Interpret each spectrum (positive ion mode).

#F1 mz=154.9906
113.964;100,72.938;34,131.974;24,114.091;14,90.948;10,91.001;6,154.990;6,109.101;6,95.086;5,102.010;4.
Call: Likely iron adduct ion: FeC4H7N2O+. Observed at 9.5 min.

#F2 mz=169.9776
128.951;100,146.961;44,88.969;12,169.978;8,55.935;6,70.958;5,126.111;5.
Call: Reads as inorganic or metal-containing ion. Observed at 9.6 min.

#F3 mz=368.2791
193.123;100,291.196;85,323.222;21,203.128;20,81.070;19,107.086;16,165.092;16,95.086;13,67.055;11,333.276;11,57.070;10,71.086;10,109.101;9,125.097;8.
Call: Best ion formula, uncertain: C21H38NO4+. Observed at 9.7 min.
Fragment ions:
  m/z 323.222 C19H31O4+ (C2H7N lost)
  m/z 291.196 C18H27O3+ (C3H11NO lost)
  m/z 203.128 C10H19O4+
  m/z 193.123 C12H17O2+
  m/z 165.092 C10H13O2+
  m/z 125.097 C8H13O+
  m/z 109.101 C8H13+
  m/z 107.086 C8H11+
  m/z 95.086 C7H11+
  m/z 81.070 C6H9+
  m/z 71.086 C5H11+
  m/z 67.055 C5H7+
  m/z 57.070 C4H9+

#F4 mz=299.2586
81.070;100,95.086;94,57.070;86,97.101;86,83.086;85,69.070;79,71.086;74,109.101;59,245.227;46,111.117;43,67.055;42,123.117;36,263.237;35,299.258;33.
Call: Likely formula C18H34O3 ([M+H]+, ion C18H35O3+). Observed at 9.7 min.
Fragment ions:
  m/z 299.258 C18H35O3+ (precursor)
  m/z 263.237 C18H31O+ (2 H2O lost)
  m/z 245.227 C18H29+ (3 H2O lost)
  m/z 123.117 C9H15+
  m/z 111.117 C8H15+
  m/z 109.101 C8H13+
  m/z 97.101 C7H13+
  m/z 95.086 C7H11+
  m/z 83.086 C6H11+
  m/z 81.070 C6H9+
  m/z 71.086 C5H11+
  m/z 69.070 C5H9+
  m/z 67.055 C5H7+
  m/z 57.070 C4H9+
Candidates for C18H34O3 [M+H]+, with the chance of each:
  9-Oxooctadecanoic acid, CCCCCCCCCC(=O)CCCCCCCC(=O)O (30%)
  10-Oxooctadecanoic acid, CCCCCCCCC(=O)CCCCCCCCC(=O)O (5%)
  FA 18:1+1O, CCCCCCCCC1OC1CCCCCCCC(=O)O (4%)
  something else (61%)

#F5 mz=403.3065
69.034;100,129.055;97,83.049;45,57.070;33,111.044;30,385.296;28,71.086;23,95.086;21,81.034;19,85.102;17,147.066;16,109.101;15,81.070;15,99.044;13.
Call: Tentatively Span 40, CCCCCCCCCCCCCCCC(=O)OCC(O)C1OCC(O)C1O or a related isomer (C22H42O6, [M+H]+). Observed at 9.7 min.
Fragment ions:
  m/z 385.296 C22H41O5+ (H2O lost)
  m/z 147.066 C6H11O4+
  m/z 129.055 C6H9O3+
  m/z 111.044 C6H7O2+
  m/z 109.101 C8H13+
  m/z 99.044 C5H7O2+
  m/z 95.086 C7H11+
  m/z 85.102 C6H13+
  m/z 83.049 C5H7O+
  m/z 81.070 C6H9+
  m/z 81.034 C5H5O+
  m/z 71.086 C5H11+
  m/z 69.034 C4H5O+
  m/z 57.070 C4H9+
Candidates, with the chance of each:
  Span 40, CCCCCCCCCCCCCCCC(=O)OCC(O)C1OCC(O)C1O as [M+H]+ (66%)
  CCCCCCCCCCCCCCCC(=O)OC(C(O)CO)C(O)C(O)CO as [M+H-H2O]+ (7%)
  CCCCCCCCCCCCCCCC(=O)OC(CO)C(O)C(O)C(O)CO as [M+H-H2O]+ (6%)
  2,3,4,5,6-pentahydroxyhexyl hexadecanoate, CCCCCCCCCCCCCCCC(=O)OCC(O)C(O)C(O)C(O)CO as [M+H-H2O]+ (5%)
  CCCCCCCCCCCCCCCC(=O)OC(CO)C1OCC(O)C1O as [M+H]+ (4%)
  something else (12%)

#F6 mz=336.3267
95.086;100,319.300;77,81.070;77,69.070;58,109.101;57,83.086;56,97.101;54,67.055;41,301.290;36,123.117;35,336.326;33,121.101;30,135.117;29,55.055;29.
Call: A weak lead: FA 22:2 amide, C22H41NO, [M+H]+. Observed at 9.7 min.
Fragment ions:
  m/z 336.326 C22H42NO+ (precursor)
  m/z 319.300 C22H39O+ (NH3 lost)
  m/z 301.290 C22H37+ (H2O + NH3 lost)
  m/z 135.117 C10H15+
  m/z 123.117 C9H15+
  m/z 121.101 C9H13+
  m/z 109.101 C8H13+
  m/z 97.101 C7H13+
  m/z 95.086 C7H11+
  m/z 83.086 C6H11+
  m/z 81.070 C6H9+
  m/z 69.070 C5H9+
  m/z 67.055 C5H7+
  m/z 55.055 C4H7+

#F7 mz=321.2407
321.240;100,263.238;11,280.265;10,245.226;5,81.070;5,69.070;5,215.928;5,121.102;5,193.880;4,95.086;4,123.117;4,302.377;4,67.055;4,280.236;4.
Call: Likely formula C18H34O3 ([M+Na]+, ion C18H34NaO3+). Another ion of the same compound would help confirm this. Observed at 9.8 min.
Fragment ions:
  m/z 321.240 C18H34NaO3+ (precursor)
  m/z 263.238 C18H31O+ (H3NaO2 lost)
  m/z 245.226 C18H29+ (H5NaO3 lost)
  m/z 123.117 C9H15+
  m/z 121.102 C9H13+
  m/z 95.086 C7H11+
  m/z 81.070 C6H9+
  m/z 69.070 C5H9+
  m/z 67.055 C5H7+

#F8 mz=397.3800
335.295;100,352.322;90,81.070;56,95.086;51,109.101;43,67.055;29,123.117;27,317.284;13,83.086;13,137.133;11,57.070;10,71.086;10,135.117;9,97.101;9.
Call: Best ion formula, uncertain: C24H49N2O2+. Another ion of the same compound would help confirm this. Observed at 9.9 min.
Fragment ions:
  m/z 352.322 C22H42NO2+ (C2H7N lost)
  m/z 137.133 C10H17+
  m/z 135.117 C10H15+
  m/z 123.117 C9H15+
  m/z 109.101 C8H13+
  m/z 97.101 C7H13+
  m/z 95.086 C7H11+
  m/z 83.086 C6H11+
  m/z 81.070 C6H9+
  m/z 71.086 C5H11+
  m/z 67.055 C5H7+
  m/z 57.070 C4H9+

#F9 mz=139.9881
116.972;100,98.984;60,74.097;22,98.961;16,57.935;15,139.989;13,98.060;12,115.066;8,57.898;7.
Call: Reads as inorganic or metal-containing ion. Observed at 10.1 min.

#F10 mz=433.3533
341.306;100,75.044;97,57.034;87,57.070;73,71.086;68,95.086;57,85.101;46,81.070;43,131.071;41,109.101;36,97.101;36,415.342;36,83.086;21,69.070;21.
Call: Tentatively 3-(2,3-Dihydroxypropoxy)-2-hydroxypropyl stearate, CCCCCCCCCCCCCCCCCC(=O)OCC(O)COCC(O)CO or a related isomer (C24H48O6, [M+H]+). Observed at 10.1 min.
Fragment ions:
  m/z 415.342 C24H47O5+ (H2O lost)
  m/z 341.306 C21H41O3+ (C3H8O3 lost)
  m/z 131.071 C6H11O3+
  m/z 109.101 C8H13+
  m/z 97.101 C7H13+
  m/z 95.086 C7H11+
  m/z 85.101 C6H13+
  m/z 83.086 C6H11+
  m/z 81.070 C6H9+
  m/z 75.044 C3H7O2+
  m/z 71.086 C5H11+
  m/z 69.070 C5H9+
  m/z 57.070 C4H9+
  m/z 57.034 C3H5O+
Candidates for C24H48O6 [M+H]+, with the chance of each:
  3-(2,3-Dihydroxypropoxy)-2-hydroxypropyl stearate, CCCCCCCCCCCCCCCCCC(=O)OCC(O)COCC(O)CO (59%)
  [2-(2,3-dihydroxypropoxy)-3-hydroxypropyl] octadecanoate, CCCCCCCCCCCCCCCCCC(=O)OCC(CO)OCC(O)CO (7%)
  CCCCCCCCCCCCCCCCCC(=O)OC(CO)COCC(O)CO (6%)
  CC(C)CCCCCCCCCCCCCCC(=O)OCC(O)COCC(O)CO (3%)
  something else (25%)

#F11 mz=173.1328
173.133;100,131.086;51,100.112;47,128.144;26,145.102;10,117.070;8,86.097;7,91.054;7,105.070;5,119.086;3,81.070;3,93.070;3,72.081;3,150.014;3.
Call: Neutral losses: C2H4 to 145.102, C3H6 to 131.086, C4H8 to 117.070, C5H8 to 105.070. Formula: undetermined. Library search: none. Observed at 10.2 min.

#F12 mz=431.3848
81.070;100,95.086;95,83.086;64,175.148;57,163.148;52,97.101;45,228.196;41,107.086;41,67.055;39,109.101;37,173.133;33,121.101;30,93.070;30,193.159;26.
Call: Formula candidates: C24H51N2O4+ (score 0.69, explains 100%). Assuming C24H51N2O4+: fragments: 228.196 C13H26NO2+, 193.159 C13H21O+, 175.148 C13H19+, 173.133 C13H17+, 163.148 C12H19+, 121.101 C9H13+, 109.101 C8H13+, 107.086 C8H11+, 97.101 C7H13+, 95.086 C7H11+, 93.070 C7H9+, 83.086 C6H11+, 81.070 C6H9+, 67.055 C5H7+. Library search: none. Observed at 10.3 min.

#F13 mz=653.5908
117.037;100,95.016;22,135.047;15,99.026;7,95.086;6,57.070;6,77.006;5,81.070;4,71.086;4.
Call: Formula candidates: C41H81O3S+ (score 0.27, explains 97%). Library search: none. Observed at 10.4 min.

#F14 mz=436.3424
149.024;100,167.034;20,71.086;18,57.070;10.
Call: Likely formula C26H42O4 ([M+NH4]+, ion C26H46NO4+). Observed at 10.7 min.
Fragment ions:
  m/z 167.034 C8H7O4+
  m/z 149.024 C8H5O3+
  m/z 71.086 C5H11+
  m/z 57.070 C4H9+
Candidates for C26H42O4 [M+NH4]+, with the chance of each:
  Dinonyl phthalate, CCCCCCCCCOC(=O)c1ccccc1C(=O)OCCCCCCCCC (11%)
  Octyl decyl phthalate, CCCCCCCCCCOC(=O)c1ccccc1C(=O)OCCCCCCCC (5%)
  1-O-heptyl 2-O-undecyl benzene-1,2-dicarboxylate, CCCCCCCCCCCOC(=O)c1ccccc1C(=O)OCCCCCCC (4%)
  bis(2-ethylheptyl) benzene-1,2-dicarboxylate, CCCCCC(CC)COC(=O)c1ccccc1C(=O)OCC(CC)CCCCC (3%)
  something else (77%)

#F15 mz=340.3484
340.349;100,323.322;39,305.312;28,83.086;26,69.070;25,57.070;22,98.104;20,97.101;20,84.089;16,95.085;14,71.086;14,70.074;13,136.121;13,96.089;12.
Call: Neutral losses: NH3 to 323.322. Formula: undetermined. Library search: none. Observed at 10.7 min.

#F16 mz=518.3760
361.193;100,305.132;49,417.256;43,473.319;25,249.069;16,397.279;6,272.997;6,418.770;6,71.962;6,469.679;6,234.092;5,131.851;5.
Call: Formula candidates: C31H53NO3P+ (score 0.11, explains 76%). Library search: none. Observed at 10.7 min.

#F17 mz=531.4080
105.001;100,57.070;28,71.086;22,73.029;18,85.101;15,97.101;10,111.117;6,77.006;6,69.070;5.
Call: [M+H]+ of C30H58O5S; probably CCCCCCCCCCCCOC(=O)CCSCCC(=O)OCCCCCCC(O)CCCCC or a near isomer. Observed at 11.1 min.
Fragment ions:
  m/z 111.117 C8H15+
  m/z 105.001 C3H5O2S+
  m/z 97.101 C7H13+
  m/z 85.101 C6H13+
  m/z 77.006 C2H5OS+
  m/z 73.029 C3H5O2+
  m/z 71.086 C5H11+
  m/z 69.070 C5H9+
  m/z 57.070 C4H9+
Candidates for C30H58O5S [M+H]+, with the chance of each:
  Didodecyl 3,3'-sulphinylbispropionate, CCCCCCCCCCCCOC(=O)CC[S+]([O-])CCC(=O)OCCCCCCCCCCCC (30%)
  CCCCCCCCCCCCOC(=O)CCSCCC(=O)OCCCCCCC(O)CCCCC (5%)
  CCCCCCCCCCCCOC(=O)CCSCC(O)C(=O)OCCCCCCCCCCCC (4%)
  CC(C)CCCCCCCCCOC(=O)CC[S+]([O-])CCC(=O)OCCCCCCCCCC(C)C (in silico) (3%)
  CCCCCCCCCCCCOC(=O)CCSCCC(=O)OCCCCCCCCCCCCO (in silico) (3%)
  something else (55%)

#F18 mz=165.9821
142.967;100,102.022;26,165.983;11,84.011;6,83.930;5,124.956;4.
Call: Reads as inorganic or metal-containing ion. Observed at 12.7 min.

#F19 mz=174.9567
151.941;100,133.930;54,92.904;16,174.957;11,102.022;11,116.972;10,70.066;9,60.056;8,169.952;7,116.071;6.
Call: Reads as inorganic or metal-containing ion. Observed at 12.8 min.

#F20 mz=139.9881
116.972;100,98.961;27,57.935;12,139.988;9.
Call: Likely nickel adduct ion: NiC4H6N2+. Observed at 12.8 min.

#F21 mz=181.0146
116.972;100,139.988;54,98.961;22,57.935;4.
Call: Reads as inorganic or metal-containing ion. Observed at 12.8 min.

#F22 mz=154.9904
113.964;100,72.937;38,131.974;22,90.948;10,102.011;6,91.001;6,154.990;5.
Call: Reads as inorganic or metal-containing ion. Observed at 12.8 min.

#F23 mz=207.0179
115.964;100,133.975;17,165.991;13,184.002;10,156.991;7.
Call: Reads as inorganic or metal-containing ion. Observed at 12.8 min.

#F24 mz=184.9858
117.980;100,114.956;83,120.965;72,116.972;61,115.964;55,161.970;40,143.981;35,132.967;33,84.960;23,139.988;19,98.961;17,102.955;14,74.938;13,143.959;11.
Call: Reads as inorganic or metal-containing ion. Observed at 12.8 min.

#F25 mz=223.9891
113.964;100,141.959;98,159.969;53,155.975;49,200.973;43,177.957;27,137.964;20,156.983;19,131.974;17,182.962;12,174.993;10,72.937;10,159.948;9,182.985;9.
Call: Reads as inorganic or metal-containing ion. Observed at 12.8 min.

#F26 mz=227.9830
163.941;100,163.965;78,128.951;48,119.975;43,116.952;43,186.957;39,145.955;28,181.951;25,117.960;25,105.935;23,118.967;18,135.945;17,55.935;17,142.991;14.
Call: Reads as inorganic or metal-containing ion. Observed at 12.8 min.

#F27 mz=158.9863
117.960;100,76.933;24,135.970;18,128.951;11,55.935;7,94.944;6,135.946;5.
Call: Reads as inorganic or metal-containing ion. Observed at 12.8 min.

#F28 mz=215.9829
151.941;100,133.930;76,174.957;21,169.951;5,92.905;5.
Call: Reads as inorganic or metal-containing ion. Observed at 12.8 min.

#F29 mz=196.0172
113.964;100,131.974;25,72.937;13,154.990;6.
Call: Reads as inorganic or metal-containing ion. Observed at 12.8 min.

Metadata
Organism or sample type: Mus musculus
MS platform: Q Exactive
Study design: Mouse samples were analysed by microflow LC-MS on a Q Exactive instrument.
Preparation in this study: Microflow LC on a Q Exactive.
Method: microflow LC, Q Exactive
Title: 07192021 samples QE data
Repository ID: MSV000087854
